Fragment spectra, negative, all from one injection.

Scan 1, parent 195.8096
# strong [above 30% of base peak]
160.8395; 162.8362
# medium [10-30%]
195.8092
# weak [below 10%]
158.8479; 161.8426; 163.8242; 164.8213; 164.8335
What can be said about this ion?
Reads as inorganic or metal-containing ion. (p = 0.80). It comes off at 17 s. Collision energy 13.2.

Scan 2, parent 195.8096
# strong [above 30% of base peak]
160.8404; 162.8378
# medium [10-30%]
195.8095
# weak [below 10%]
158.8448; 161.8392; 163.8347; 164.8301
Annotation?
Reads as inorganic or metal-containing ion. (p = 0.80). It comes off at 39 s. Collision energy 13.2.

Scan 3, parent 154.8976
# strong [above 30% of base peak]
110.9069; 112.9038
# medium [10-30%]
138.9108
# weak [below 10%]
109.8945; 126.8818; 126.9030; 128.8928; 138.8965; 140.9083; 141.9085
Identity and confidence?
Reads as inorganic or metal-containing ion. (p = 0.80). It comes off at 62 s. Collision energy 10.

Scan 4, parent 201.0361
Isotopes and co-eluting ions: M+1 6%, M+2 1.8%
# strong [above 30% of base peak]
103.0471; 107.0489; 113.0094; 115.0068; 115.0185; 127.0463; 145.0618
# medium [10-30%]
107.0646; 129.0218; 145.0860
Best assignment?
No confident match or formula. It comes off at 69 s. Collision energy 14.

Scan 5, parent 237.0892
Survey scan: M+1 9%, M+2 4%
# strong [above 30% of base peak]
237.0902 [C8H17N2O4S- (precursor)]
# weak [below 10%]
106.9609; 106.9799 [C2H3O3S- loss of C6H14N2O]; 137.0114; 193.0606; 194.0453; 207.0524; 207.0791 [C7H15N2O3S- loss of CH2O]; 208.0795
Best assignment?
[M-H]- of C8H18N2O4S; best candidate, uncertain: 4-(2-Hydroxyethyl)-1-piperazineethanesulfonic acid, O=S(=O)(O)CCN1CCN(CCO)CC1. A better scan would help confirm this. (p = 0.57). It comes off at 81 s. Collision energy 16.5.
Candidates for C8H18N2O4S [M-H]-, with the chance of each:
- 4-(2-Hydroxyethyl)-1-piperazineethanesulfonic acid, O=S(=O)(O)CCN1CCN(CCO)CC1, p=0.57
- not listed, p=0.43

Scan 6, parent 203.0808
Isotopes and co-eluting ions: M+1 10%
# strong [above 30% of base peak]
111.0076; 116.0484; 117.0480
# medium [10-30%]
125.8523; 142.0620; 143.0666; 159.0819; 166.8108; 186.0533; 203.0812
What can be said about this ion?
Composition C11H11N2O2-; not identified further. A better scan would help confirm this. Much of the strong signal is not assigned to this ion. It comes off at 83 s. Collision energy 14.

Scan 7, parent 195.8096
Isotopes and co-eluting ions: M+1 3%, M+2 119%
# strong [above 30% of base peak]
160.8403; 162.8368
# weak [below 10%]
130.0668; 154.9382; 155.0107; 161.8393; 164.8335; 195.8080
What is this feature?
Reads as inorganic or metal-containing ion. (p = 0.80). It comes off at 88 s. Collision energy 13.2.

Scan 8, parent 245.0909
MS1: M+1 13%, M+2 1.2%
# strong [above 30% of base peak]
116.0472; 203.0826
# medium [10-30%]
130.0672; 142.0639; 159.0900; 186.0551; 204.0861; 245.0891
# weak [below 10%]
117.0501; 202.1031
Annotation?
Composition C13H13N2O3-; not identified further. A better scan would help confirm this. It comes off at 90 s. Collision energy 17.

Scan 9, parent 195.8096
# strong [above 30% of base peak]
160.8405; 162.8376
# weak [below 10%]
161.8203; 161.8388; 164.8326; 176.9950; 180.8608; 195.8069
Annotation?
Reads as inorganic or metal-containing ion. (p = 0.80). It comes off at 127 s. Collision energy 13.2.

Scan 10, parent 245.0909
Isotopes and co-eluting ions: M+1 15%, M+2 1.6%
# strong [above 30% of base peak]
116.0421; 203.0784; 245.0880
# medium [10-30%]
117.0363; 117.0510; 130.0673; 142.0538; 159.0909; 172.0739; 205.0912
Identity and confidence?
Neutral losses: C3H2O3 to 159.0909. Fragments with one fitting formula: 159.0909 C10H11N2-. It comes off at 173 s. Collision energy 17.

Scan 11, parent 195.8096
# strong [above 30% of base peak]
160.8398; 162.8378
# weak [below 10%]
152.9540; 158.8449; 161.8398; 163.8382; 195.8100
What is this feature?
Reads as inorganic or metal-containing ion. (p = 0.80). It comes off at 184 s. Collision energy 13.2.

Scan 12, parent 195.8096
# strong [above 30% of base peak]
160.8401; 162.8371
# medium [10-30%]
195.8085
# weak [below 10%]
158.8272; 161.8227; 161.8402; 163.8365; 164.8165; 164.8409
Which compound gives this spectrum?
Reads as inorganic or metal-containing ion. (p = 0.80). It comes off at 207 s. Collision energy 13.2.

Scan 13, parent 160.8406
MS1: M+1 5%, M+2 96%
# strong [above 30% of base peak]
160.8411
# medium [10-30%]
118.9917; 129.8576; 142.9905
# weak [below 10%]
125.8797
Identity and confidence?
Reads as inorganic or metal-containing ion. A better scan would help confirm this. (p = 0.78). It comes off at 227 s. Collision energy 10.4.

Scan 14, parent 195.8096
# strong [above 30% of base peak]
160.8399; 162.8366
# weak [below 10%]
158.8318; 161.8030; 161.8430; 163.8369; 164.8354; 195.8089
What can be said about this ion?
Reads as inorganic or metal-containing ion. (p = 0.80). It comes off at 231 s. Collision energy 13.2.

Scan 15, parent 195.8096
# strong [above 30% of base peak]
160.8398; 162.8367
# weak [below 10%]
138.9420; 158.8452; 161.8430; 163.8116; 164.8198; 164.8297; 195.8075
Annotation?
Reads as inorganic or metal-containing ion. (p = 0.80). It comes off at 254 s. Collision energy 13.2.

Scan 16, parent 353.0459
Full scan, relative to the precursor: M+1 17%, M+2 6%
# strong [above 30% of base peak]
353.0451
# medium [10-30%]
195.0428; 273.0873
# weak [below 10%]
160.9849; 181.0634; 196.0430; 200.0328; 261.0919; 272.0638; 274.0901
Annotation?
Ion formula probably C19H13O5S-. A better scan would help confirm this. It comes off at 275 s. Collision energy 26.

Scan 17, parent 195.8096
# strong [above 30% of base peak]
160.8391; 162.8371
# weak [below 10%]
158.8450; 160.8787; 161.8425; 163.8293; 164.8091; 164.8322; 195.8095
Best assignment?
Reads as inorganic or metal-containing ion. (p = 0.80). It comes off at 289 s. Collision energy 13.2.

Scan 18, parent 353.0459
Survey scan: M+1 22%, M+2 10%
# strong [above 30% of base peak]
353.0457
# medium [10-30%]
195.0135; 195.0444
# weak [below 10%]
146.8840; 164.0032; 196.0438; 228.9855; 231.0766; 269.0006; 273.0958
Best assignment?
Not annotated. It comes off at 310 s. Collision energy 26.

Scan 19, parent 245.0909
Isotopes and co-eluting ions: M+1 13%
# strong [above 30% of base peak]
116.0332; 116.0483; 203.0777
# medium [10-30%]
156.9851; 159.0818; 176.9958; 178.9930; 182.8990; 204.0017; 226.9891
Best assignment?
Ion formula probably C13H13N2O3-. Much of the strong signal is not assigned to this ion. It comes off at 313 s. Collision energy 17.

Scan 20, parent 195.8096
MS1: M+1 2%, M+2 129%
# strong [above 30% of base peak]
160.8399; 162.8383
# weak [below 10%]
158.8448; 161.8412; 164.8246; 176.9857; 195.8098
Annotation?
Reads as inorganic or metal-containing ion. (p = 0.80). It comes off at 323 s. Collision energy 13.2.

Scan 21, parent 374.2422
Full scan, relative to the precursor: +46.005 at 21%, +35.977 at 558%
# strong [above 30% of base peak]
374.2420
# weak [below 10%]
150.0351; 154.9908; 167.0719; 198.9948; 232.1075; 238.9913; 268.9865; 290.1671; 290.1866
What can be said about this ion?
Ion formula probably C21H32N3O3-. Another ion of the same compound would help confirm this. It comes off at 348 s. Collision energy 27.

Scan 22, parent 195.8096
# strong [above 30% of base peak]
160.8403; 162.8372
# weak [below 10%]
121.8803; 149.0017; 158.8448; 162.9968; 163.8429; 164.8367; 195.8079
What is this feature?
Reads as inorganic or metal-containing ion. (p = 0.80). It comes off at 357 s. Collision energy 13.2.

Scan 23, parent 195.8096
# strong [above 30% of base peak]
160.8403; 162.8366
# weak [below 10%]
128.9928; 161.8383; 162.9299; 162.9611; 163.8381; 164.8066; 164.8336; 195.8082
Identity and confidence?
Reads as inorganic or metal-containing ion. (p = 0.80). It comes off at 389 s. Collision energy 13.2.

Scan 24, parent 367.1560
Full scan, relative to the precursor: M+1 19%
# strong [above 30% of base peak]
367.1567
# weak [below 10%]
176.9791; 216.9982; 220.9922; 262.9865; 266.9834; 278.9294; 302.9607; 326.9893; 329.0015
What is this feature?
Ion formula probably C19H27O5S-. It comes off at 396 s. Collision energy 27.

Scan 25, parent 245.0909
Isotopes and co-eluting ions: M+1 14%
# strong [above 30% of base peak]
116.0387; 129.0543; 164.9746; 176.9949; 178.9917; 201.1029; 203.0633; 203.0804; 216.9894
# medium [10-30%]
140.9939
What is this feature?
Ion formula probably C13H13N2O3-. Much of the strong signal is not assigned to this ion. It comes off at 400 s. Collision energy 17.

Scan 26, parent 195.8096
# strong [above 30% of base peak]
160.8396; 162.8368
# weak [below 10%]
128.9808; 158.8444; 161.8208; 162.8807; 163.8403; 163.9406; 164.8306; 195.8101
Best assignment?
Reads as inorganic or metal-containing ion. (p = 0.80). It comes off at 433 s. Collision energy 13.2.

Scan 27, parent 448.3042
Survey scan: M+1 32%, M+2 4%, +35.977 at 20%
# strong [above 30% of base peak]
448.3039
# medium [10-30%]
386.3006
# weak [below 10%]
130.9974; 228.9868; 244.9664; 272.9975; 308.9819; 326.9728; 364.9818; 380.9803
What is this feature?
Ion formula probably C26H42NO5-. It comes off at 436 s. Collision energy 33.4.

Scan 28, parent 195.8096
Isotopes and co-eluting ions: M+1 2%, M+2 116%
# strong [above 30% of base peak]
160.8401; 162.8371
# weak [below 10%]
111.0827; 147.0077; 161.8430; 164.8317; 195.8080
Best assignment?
Reads as inorganic or metal-containing ion. (p = 0.80). It comes off at 454 s. Collision energy 13.2.

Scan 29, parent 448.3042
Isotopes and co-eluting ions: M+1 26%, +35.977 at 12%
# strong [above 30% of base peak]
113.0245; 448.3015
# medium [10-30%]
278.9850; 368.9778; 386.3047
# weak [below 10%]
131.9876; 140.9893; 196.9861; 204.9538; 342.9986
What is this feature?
Ion formula probably C26H42NO5-. It comes off at 469 s. Collision energy 33.4.

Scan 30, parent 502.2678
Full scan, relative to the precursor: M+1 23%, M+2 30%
# strong [above 30% of base peak]
227.1989 [C14H27O2-]
# medium [10-30%]
228.2038
# weak [below 10%]
152.9947; 162.8369; 168.0336; 224.0498; 224.0687; 242.0828; 290.9798; 340.9812
Annotation?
Probably LPC 14:0, C22H46NO7P, as [M+Cl]-. (p = 0.77). It comes off at 485 s. Collision energy 38.

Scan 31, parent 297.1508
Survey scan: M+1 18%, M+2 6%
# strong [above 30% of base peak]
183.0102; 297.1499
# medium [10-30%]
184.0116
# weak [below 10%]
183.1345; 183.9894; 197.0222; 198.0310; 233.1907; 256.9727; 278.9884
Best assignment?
Ion formula probably C16H25O3S-. It comes off at 486 s. Collision energy 21.

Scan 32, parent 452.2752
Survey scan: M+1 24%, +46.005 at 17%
# strong [above 30% of base peak]
227.1994 [C14H27O2-]
# medium [10-30%]
228.2018
# weak [below 10%]
168.0413 [C4H11NO4P-]; 216.9889; 290.9859; 304.9836; 328.9829; 354.9312; 392.9777; 394.9904
What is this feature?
Ion formula probably C21H43NO7P-. Class: Glycerophospholipids. (p = 0.70). It comes off at 486 s. Collision energy 34.

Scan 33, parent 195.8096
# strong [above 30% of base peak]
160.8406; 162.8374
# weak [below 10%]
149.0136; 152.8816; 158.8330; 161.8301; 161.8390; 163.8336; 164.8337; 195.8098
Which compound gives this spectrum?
Reads as inorganic or metal-containing ion. (p = 0.80). It comes off at 499 s. Collision energy 13.2.

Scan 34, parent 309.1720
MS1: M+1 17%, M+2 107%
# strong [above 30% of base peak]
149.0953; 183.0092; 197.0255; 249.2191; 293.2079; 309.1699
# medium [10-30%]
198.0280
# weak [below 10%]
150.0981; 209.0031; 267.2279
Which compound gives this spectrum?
Ion formula probably C14H29O5S-. A better scan would help confirm this. It comes off at 501 s. Collision energy 22.

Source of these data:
Organism: Homo sapiens
Mass spectrometer: Agilent 6550 QTOF
Study design: Case-control metabolomics of follicular fluid from women undergoing IVF, comparing women with unexplained infertility to controls whose male partners had abnormal semen parameters. Samples were analysed by HILIC and reversed-phase LC-MS/MS in positive and negative modes.
Material: follicular fluid
Method: RPLC negative mode
Sample: sample source: Follicular fluid; fertility status: Control
Project: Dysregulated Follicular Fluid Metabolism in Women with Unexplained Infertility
